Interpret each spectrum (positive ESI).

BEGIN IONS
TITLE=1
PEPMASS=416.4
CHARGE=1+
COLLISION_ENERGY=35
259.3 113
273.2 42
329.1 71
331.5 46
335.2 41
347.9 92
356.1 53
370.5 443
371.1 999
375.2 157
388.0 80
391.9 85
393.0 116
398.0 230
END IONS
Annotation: Tentative composition C24H50NO4+. This spectrum alone may not be enough to confirm it. Retention time: 12.1 min.

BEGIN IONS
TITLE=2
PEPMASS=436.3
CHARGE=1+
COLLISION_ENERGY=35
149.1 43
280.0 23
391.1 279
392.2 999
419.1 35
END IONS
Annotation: Tentative composition C26H46NO4+. This spectrum alone may not be enough to confirm it. Retention time: 12.3 min.

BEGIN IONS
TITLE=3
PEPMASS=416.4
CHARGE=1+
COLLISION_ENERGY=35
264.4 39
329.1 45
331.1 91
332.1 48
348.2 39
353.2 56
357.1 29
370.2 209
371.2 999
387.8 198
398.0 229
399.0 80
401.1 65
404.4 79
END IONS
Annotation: Tentative composition C24H50NO4+. This spectrum alone may not be enough to confirm it. Retention time: 11.7 min.

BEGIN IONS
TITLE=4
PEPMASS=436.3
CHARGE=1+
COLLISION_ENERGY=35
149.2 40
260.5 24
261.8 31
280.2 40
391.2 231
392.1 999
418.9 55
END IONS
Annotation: Tentative composition C26H46NO4+. This spectrum alone may not be enough to confirm it. Retention time: 12.4 min.

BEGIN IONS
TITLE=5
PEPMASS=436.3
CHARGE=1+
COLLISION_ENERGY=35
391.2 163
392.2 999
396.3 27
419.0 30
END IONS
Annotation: Tentative composition C26H46NO4+. This spectrum alone may not be enough to confirm it. Retention time: 12.1 min.

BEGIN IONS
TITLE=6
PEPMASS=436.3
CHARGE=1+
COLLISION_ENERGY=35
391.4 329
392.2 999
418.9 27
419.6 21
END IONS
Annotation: Tentative composition C26H46NO4+. This spectrum alone may not be enough to confirm it. Retention time: 12.4 min.

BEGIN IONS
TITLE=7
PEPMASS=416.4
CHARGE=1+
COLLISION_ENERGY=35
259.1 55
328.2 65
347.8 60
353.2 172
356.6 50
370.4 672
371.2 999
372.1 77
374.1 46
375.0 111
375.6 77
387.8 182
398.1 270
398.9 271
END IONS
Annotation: Tentative composition C24H50NO4+. This spectrum alone may not be enough to confirm it. Retention time: 11.8 min.

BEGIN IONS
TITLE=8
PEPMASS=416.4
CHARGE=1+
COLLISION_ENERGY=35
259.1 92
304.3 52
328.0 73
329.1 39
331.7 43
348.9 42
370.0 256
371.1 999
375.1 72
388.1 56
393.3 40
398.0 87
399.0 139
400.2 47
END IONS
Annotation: Tentative composition C24H50NO4+. This spectrum alone may not be enough to confirm it. Retention time: 12.4 min.

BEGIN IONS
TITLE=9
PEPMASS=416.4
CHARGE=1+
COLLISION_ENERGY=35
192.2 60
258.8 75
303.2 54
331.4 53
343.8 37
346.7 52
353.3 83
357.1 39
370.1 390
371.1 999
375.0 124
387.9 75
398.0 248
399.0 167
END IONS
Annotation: Tentative composition C24H50NO4+. This spectrum alone may not be enough to confirm it. Retention time: 12.0 min.

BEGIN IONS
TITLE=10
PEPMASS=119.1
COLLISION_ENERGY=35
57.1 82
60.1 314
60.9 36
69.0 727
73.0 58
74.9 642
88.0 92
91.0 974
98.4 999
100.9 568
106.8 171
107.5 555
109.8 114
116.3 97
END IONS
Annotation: Tentative composition C6H15O2+. This spectrum alone may not be enough to confirm it. Retention time: 12.2 min.

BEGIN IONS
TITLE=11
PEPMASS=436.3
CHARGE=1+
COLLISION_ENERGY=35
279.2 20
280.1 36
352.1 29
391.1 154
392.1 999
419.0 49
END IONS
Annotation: Tentative composition C26H46NO4+. This spectrum alone may not be enough to confirm it. Retention time: 12.0 min.

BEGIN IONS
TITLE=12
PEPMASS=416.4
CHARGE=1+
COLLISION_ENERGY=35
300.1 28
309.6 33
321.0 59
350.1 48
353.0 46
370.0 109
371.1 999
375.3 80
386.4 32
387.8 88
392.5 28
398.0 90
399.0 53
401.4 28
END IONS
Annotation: Tentative composition C24H50NO4+. This spectrum alone may not be enough to confirm it. Retention time: 12.2 min.

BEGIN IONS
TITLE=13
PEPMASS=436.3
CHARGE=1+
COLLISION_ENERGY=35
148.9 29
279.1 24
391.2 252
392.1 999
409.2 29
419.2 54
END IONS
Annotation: Tentative composition C26H46NO4+. This spectrum alone may not be enough to confirm it. Retention time: 12.1 min.

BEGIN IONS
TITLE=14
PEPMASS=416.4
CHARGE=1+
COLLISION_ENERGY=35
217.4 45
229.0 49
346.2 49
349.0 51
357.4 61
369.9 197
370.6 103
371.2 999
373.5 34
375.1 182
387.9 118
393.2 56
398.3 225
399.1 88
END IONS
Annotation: Tentative composition C24H50NO4+. This spectrum alone may not be enough to confirm it. Retention time: 12.0 min.

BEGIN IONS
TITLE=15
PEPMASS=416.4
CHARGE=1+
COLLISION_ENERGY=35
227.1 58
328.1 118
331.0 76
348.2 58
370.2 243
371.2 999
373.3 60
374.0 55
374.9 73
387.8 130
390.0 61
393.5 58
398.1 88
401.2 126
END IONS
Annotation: Tentative composition C24H50NO4+. This spectrum alone may not be enough to confirm it. Retention time: 12.3 min.

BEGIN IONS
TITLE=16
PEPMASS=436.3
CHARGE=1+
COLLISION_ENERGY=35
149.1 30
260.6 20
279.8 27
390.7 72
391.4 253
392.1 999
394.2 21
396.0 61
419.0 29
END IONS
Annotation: Tentative composition C26H46NO4+. This spectrum alone may not be enough to confirm it. Retention time: 11.8 min.

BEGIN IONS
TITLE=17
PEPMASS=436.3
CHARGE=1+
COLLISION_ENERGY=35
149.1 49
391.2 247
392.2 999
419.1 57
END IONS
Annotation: Tentative composition C26H46NO4+. This spectrum alone may not be enough to confirm it. Retention time: 11.9 min.

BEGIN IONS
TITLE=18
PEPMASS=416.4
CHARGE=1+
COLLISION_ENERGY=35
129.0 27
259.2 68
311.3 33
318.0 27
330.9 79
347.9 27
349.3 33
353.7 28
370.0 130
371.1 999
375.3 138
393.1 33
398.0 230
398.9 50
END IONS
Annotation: Tentative composition C24H50NO4+. This spectrum alone may not be enough to confirm it. Retention time: 11.9 min.

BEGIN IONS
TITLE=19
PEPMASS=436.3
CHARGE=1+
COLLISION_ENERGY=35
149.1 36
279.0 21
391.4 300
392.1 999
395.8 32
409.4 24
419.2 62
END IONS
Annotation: Tentative composition C26H46NO4+. This spectrum alone may not be enough to confirm it. Retention time: 11.9 min.

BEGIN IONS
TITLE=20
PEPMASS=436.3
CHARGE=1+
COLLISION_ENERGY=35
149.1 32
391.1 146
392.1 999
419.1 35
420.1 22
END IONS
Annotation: Tentative composition C26H46NO4+. This spectrum alone may not be enough to confirm it. Retention time: 12.0 min.

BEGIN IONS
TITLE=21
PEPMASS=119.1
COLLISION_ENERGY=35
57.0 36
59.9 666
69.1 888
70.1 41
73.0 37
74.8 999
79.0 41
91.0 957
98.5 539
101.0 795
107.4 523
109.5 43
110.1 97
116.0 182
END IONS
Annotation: Tentative composition C6H15O2+. This spectrum alone may not be enough to confirm it. Retention time: 11.8 min.

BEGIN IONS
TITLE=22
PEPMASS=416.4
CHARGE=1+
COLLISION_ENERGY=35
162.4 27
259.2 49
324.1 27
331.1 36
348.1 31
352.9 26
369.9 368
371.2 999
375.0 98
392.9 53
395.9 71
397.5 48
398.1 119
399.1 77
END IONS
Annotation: Tentative composition C24H50NO4+. This spectrum alone may not be enough to confirm it. Retention time: 11.8 min.

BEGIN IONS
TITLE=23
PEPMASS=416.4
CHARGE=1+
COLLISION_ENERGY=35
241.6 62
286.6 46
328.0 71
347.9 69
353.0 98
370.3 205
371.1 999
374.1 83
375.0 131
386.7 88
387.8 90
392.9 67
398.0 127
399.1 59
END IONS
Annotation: Tentative composition C24H50NO4+. This spectrum alone may not be enough to confirm it. Retention time: 11.9 min.

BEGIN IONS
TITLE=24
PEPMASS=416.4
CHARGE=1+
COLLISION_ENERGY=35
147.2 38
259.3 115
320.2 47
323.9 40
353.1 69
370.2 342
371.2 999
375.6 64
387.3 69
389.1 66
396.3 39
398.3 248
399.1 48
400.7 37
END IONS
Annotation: Tentative composition C24H50NO4+. This spectrum alone may not be enough to confirm it. Retention time: 12.4 min.

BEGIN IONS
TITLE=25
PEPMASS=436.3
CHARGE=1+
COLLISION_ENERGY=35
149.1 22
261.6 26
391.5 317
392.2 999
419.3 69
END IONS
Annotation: Tentative composition C26H46NO4+. This spectrum alone may not be enough to confirm it. Retention time: 12.1 min.

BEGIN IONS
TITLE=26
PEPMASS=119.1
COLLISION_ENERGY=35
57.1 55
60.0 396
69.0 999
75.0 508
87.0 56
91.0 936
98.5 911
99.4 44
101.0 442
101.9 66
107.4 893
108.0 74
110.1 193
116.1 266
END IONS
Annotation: Tentative composition C6H15O2+. This spectrum alone may not be enough to confirm it. Retention time: 12.4 min.

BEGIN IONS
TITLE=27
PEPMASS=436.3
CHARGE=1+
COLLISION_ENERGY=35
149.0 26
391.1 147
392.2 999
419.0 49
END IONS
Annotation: Tentative composition C26H46NO4+. This spectrum alone may not be enough to confirm it. Retention time: 12.2 min.

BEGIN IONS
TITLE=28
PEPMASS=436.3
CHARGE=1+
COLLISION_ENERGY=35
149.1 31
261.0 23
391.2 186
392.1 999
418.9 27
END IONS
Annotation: Tentative composition C26H46NO4+. This spectrum alone may not be enough to confirm it. Retention time: 12.4 min.

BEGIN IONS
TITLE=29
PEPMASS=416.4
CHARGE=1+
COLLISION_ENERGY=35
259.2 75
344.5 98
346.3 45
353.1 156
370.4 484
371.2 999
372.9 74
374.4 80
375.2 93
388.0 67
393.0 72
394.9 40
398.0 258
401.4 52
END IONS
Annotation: Tentative composition C24H50NO4+. This spectrum alone may not be enough to confirm it. Retention time: 12.1 min.

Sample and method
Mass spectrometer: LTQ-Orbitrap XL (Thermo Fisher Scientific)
Sample: blank or medium control
Dataset: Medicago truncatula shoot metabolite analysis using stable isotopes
